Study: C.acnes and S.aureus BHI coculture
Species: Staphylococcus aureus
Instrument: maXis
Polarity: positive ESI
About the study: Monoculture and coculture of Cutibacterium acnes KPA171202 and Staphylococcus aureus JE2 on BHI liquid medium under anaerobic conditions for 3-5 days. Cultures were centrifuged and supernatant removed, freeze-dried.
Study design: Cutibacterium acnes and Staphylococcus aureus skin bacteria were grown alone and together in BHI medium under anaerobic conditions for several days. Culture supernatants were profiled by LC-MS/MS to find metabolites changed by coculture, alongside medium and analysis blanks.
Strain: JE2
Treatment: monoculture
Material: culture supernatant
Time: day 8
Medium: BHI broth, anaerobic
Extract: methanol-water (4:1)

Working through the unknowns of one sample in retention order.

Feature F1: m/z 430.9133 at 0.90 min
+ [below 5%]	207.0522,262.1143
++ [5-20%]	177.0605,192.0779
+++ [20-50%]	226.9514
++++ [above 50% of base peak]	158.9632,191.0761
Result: Probably not a sample metabolite as such: salt cluster ion, C6O6F9Na4+.

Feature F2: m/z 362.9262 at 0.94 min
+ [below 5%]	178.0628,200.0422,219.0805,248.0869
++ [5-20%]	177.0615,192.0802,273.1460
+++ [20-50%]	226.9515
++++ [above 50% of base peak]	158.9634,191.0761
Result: Probably not a sample metabolite as such: salt cluster ion, C5HO6F6Na4+.

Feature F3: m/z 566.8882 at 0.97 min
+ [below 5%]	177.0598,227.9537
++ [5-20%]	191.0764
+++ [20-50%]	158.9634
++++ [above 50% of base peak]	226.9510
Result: Reads as inorganic or metal-containing ion.

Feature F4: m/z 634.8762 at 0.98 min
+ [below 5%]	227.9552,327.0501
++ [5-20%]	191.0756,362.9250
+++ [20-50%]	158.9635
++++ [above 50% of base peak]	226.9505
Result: Reads as inorganic or metal-containing ion.

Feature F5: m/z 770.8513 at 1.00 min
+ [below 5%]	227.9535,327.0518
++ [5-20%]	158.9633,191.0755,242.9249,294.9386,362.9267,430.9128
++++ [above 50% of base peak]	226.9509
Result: Probably not a sample metabolite as such: salt cluster ion, C11H7O18F6Na10+. A better scan would help confirm this.

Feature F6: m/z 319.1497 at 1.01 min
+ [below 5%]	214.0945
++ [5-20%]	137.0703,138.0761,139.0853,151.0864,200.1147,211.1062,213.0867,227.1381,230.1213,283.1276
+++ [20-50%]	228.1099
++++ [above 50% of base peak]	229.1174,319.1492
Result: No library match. Ranked ion formulas (unconfirmed): C13H23N2O7+, score 0.89. The first would be C13H22N2O7 as [M+H]+. If C13H23N2O7+: main product ions: 283.1276 C13H19N2O5+, 229.1174 C10H17N2O4+, 227.1381 C11H19N2O3+, 213.0867 C9H13N2O4+, 211.1062 C10H15N2O3+, 151.0864 C8H11N2O+, 139.0853 C7H11N2O+, 137.0703 C7H9N2O+. Precursor loses C6H12O6 to 139.0853.

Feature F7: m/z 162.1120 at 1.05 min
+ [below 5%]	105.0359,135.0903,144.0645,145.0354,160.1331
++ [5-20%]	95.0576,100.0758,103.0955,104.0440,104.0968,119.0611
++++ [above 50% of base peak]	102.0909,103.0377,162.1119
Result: Ion formula probably C7H16NO3+. This spectrum alone may not be enough to confirm it.
Peak assignments: 100.0758 C5H10NO+ | 102.0909 C5H12NO+ | 103.0377 C4H7O3+ | 162.1119 C7H16NO3+ precursor

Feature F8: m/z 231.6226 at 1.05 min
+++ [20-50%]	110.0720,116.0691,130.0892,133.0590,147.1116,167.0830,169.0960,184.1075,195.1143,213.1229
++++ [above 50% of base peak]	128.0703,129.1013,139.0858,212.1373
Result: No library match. Formula: undetermined.

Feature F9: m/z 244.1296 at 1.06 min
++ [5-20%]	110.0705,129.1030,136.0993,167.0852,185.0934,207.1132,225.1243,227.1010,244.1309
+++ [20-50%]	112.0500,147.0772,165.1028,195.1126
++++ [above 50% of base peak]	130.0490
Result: Tentatively Pro-Gln, NC(=O)CCC(NC(=O)C1CCCN1)C(=O)O or a related isomer (C10H17N3O4, [M+H]+).

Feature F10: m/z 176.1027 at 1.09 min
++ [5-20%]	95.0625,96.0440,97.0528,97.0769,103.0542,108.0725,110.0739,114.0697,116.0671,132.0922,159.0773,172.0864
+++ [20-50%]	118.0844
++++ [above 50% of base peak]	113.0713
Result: Ion formula probably C6H14N3O3+. This ion alone may not settle the call.
Peak assignments: 96.0440 C5H6NO+ | 113.0713 C5H9N2O+

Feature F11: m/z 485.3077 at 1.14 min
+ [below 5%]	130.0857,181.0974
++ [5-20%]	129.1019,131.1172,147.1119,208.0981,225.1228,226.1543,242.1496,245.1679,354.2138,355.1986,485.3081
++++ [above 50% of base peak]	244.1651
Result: C22H41N6O6+; most likely C22H40N6O6 as [M+H]+. No structure assigned.
Peak assignments: 129.1019 C6H13N2O+ | 130.0857 C6H12NO2+ | 131.1172 C6H15N2O+ | 147.1119 C6H15N2O2+ | 225.1228 C11H17N2O3+ | 226.1543 C11H20N3O2+ | 242.1496 C11H20N3O3+ | 244.1651 C11H22N3O3+ | 485.3081 C22H41N6O6+ precursor

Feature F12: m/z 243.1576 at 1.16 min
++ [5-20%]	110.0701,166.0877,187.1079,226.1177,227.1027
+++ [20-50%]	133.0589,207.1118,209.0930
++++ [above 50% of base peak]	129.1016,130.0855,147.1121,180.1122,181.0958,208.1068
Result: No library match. Formula: undetermined. Low-mass fragments fit 110.0701 C5H8N3+. Commonly read as 110.0701 (histidine immonium), though other structures fit.

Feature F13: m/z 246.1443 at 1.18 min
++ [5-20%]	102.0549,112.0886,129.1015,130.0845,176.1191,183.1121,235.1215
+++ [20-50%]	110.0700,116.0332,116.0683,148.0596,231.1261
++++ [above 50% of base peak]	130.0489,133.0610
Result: Ion formula probably C10H20N3O4+.
Peak assignments: 102.0549 C4H8NO2+ | 110.0700 C5H8N3+ | 116.0332 C4H6NO3+ | 129.1015 C6H13N2O+ | 130.0489 C5H8NO3+ | 133.0610 C4H9N2O3+ | 148.0596 C5H10NO4+ | 183.1121 C9H15N2O2+

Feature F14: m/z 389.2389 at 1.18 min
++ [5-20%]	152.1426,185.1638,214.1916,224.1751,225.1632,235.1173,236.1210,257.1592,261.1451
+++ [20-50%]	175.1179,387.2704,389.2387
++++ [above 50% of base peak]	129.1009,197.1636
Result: Tentatively Lys-Ile-Glu, CCC(C)C(NC(=O)C(N)CCCCN)C(=O)NC(CCC(=O)O)C(=O)O or a related isomer (C17H32N4O6, [M+H]+).
Peak assignments: 129.1009 C6H13N2O+ | 152.1426 C10H18N+ | 175.1179 C6H15N4O2+ | 185.1638 C10H21N2O+ | 197.1636 C11H21N2O+ | 224.1751 C12H22N3O+ | 235.1173 C10H19O6+ | 257.1592 C11H21N4O3+ | 261.1451 C14H19N3O2+• | 389.2387 C17H33N4O6+ precursor
Candidates for C17H32N4O6 [M+H]+, with the chance of each: 0.08 Lys-Leu-Glu, CC(C)CC(NC(=O)C(N)CCCCN)C(=O)NC(CCC(=O)O)C(=O)O | 0.06 Lys-Ile-Glu, CCC(C)C(NC(=O)C(N)CCCCN)C(=O)NC(CCC(=O)O)C(=O)O | 0.86 not listed

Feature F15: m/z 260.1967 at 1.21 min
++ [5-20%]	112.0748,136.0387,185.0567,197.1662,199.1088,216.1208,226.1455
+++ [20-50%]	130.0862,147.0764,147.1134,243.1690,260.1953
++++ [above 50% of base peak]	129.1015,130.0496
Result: C12H26N3O3+; most likely C12H25N3O3 as [M+H]+. No structure assigned. Class: Carboxylic acids and derivatives.
Peak assignments: 112.0748 C6H10NO+ | 129.1015 C6H13N2O+ | 130.0496 C5H8NO3+ | 130.0862 C6H12NO2+ | 136.0387 C7H6NO2+ | 147.0764 C5H11N2O3+ | 243.1690 C12H23N2O3+ | 260.1953 C12H26N3O3+ precursor

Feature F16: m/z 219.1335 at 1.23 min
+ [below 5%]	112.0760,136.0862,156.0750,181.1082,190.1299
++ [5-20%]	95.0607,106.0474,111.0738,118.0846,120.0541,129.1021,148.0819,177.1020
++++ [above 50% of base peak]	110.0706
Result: Ion formula probably C9H19N2O4+. A better scan would help confirm this. Some main peaks are unassigned, so the spectrum may be mixed.

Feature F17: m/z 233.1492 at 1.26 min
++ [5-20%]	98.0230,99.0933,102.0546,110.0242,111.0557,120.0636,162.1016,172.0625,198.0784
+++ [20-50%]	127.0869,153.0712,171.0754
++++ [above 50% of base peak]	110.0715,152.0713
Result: Ion formula probably C10H21N2O4+. A better scan would help confirm this.

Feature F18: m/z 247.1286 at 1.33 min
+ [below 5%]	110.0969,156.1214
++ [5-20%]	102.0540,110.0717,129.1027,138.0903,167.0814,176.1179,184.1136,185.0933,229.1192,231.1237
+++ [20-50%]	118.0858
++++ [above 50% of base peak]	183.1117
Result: Tentatively H-glu-val-oh, CC(C)C(NC(=O)C(N)CCC(=O)O)C(=O)O or a related isomer (C10H18N2O5, [M+H]+). Class: Carboxylic acids and derivatives.
Peak assignments: 102.0540 C4H8NO2+ | 110.0969 C7H12N+ | 118.0858 C5H12NO2+ | 138.0903 C8H12NO+ | 167.0814 C8H11N2O2+ | 183.1117 C9H15N2O2+
Candidates for C10H18N2O5 [M+H]+, with the chance of each: 0.60 H-glu-val-oh, CC(C)C(NC(=O)C(N)CCC(=O)O)C(=O)O | 0.40 not listed

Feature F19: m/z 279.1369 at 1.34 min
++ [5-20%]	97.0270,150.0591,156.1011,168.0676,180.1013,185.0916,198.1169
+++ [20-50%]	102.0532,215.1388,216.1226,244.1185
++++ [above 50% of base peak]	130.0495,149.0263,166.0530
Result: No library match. Ranked ion formulas (unconfirmed): C11H23N2O4S+, score 0.89. The first would be C11H22N2O4S as [M+H]+. If C11H23N2O4S+: main product ions: 216.1226 C10H18NO4+, 215.1388 C10H19N2O3+, 185.0916 C8H13N2O3+, 180.1013 C10H14NO2+, 168.0676 C5H14NO3S+, 166.0530 C5H12NO3S+, 156.1011 C8H14NO2+, 149.0263 C5H9O3S+, 130.0495 C5H8NO3+, 97.0270 C5H5O2+.

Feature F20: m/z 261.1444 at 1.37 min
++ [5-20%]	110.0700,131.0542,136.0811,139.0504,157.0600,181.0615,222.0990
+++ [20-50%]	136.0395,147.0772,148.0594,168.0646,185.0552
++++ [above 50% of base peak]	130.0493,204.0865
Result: Ion formula probably C11H21N2O5+. This spectrum alone may not be enough to confirm it.
Peak assignments: 130.0493 C5H8NO3+ | 136.0395 C7H6NO2+ | 139.0504 C6H7N2O2+ | 148.0594 C5H10NO4+ | 157.0600 C6H9N2O3+ | 168.0646 C8H10NO3+ | 204.0865 C8H14NO5+

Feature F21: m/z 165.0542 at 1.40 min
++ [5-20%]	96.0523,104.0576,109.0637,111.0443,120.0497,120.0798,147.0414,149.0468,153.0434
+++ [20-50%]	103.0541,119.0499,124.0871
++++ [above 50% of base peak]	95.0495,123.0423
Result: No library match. Formula: undetermined. Precursor loses C2H2O to 123.0423. Low-mass fragments fit 103.0541 C8H7+.

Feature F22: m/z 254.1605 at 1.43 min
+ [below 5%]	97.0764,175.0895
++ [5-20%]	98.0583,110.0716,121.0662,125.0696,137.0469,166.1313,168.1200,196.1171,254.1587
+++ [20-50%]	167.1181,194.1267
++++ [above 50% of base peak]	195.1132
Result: Composition C11H20N5O2+; not identified further. A better scan would help confirm this.

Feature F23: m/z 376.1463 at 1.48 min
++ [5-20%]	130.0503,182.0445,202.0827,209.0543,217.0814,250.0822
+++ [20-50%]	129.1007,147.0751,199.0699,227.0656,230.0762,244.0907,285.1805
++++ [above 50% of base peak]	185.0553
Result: Tentatively Asp-Asn-Gln, NC(=O)CCC(NC(=O)C(CC(N)=O)NC(=O)C(N)CC(=O)O)C(=O)O or a related isomer (C13H21N5O8, [M+H]+). A better scan would help confirm this.
Peak assignments: 147.0751 C5H11N2O3+ | 185.0553 C7H9N2O4+ | 199.0699 C8H11N2O4+ | 209.0543 C9H9N2O4+ | 217.0814 C8H13N2O5+ | 227.0656 C9H11N2O5+ | 230.0762 C8H12N3O5+ | 244.0907 C9H14N3O5+ | 250.0822 C11H12N3O4+
Candidates for C13H21N5O8 [M+H]+, with the chance of each: 0.11 Asp-Asn-Gln, NC(=O)CCC(NC(=O)C(CC(N)=O)NC(=O)C(N)CC(=O)O)C(=O)O | 0.03 Asn-Asp-Gln, NC(=O)CCC(NC(=O)C(CC(=O)O)NC(=O)C(N)CC(N)=O)C(=O)O | 0.86 not listed

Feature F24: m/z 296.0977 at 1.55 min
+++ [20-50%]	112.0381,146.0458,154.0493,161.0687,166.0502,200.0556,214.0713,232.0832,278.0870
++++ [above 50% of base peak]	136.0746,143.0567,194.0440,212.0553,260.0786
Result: Composition C10H18NO9+; not identified further. A better scan would help confirm this.
Peak assignments: 112.0381 C5H6NO2+ | 136.0746 C8H10NO+ | 154.0493 C7H8NO3+ | 194.0440 C9H8NO4+ | 212.0553 C9H10NO5+ | 278.0870 C10H16NO8+

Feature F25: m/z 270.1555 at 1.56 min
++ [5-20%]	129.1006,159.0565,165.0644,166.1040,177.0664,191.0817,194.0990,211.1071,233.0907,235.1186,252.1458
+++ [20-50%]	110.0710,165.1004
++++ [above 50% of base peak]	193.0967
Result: C11H20N5O3+; most likely C11H19N5O3 as [M+H]+. No structure assigned.
Peak assignments: 110.0710 C5H8N3+ | 165.0644 C8H9N2O2+ | 165.1004 C7H11N5+• | 193.0967 C10H13N2O2+ | 211.1071 C10H15N2O3+ | 235.1186 C11H15N4O2+

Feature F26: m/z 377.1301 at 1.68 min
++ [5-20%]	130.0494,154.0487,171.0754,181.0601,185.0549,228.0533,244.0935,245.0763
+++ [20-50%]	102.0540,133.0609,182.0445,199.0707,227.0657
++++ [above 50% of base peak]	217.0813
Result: Tentatively Asp-Glu-Asn, NC(=O)CC(NC(=O)C(CCC(=O)O)NC(=O)C(N)CC(=O)O)C(=O)O or a related isomer (C13H20N4O9, [M+H]+).
Peak assignments: 102.0540 C4H8NO2+ | 130.0494 C5H8NO3+ | 133.0609 C4H9N2O3+ | 154.0487 C7H8NO3+ | 171.0754 C7H11N2O3+ | 181.0601 C8H9N2O3+ | 182.0445 C8H8NO4+ | 185.0549 C7H9N2O4+ | 199.0707 C8H11N2O4+ | 217.0813 C8H13N2O5+ | 227.0657 C9H11N2O5+ | 245.0763 C9H13N2O6+
Candidates for C13H20N4O9 [M+H]+, with the chance of each: 0.65 Asp-Glu-Asn, NC(=O)CC(NC(=O)C(CCC(=O)O)NC(=O)C(N)CC(=O)O)C(=O)O | 0.35 not listed

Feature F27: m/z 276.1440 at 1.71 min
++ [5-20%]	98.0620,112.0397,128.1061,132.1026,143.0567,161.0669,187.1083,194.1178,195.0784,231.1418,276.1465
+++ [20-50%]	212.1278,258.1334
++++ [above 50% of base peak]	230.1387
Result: Ion formula probably C12H22NO6+. A better scan would help confirm this.
Peak assignments: 112.0397 C5H6NO2+ | 128.1061 C7H14NO+ | 212.1278 C11H18NO3+ | 230.1387 C11H20NO4+ | 258.1334 C12H20NO5+

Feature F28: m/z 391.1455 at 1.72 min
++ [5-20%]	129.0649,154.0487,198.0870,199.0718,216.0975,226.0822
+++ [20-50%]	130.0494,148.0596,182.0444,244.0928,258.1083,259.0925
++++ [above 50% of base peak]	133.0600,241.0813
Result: Tentatively Glu-Glu-Asn, NC(=O)CC(NC(=O)C(CCC(=O)O)NC(=O)C(N)CCC(=O)O)C(=O)O or a related isomer (C14H22N4O9, [M+H]+).
Peak assignments: 129.0649 C5H9N2O2+ | 130.0494 C5H8NO3+ | 133.0600 C4H9N2O3+ | 148.0596 C5H10NO4+ | 154.0487 C7H8NO3+ | 182.0444 C8H8NO4+ | 198.0870 C8H12N3O3+ | 216.0975 C8H14N3O4+ | 241.0813 C10H13N2O5+ | 244.0928 C11H16O6+• | 259.0925 C10H15N2O6+

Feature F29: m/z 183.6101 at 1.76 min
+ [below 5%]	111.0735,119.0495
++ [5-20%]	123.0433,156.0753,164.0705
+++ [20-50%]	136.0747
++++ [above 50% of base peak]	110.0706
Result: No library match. Formula: undetermined.
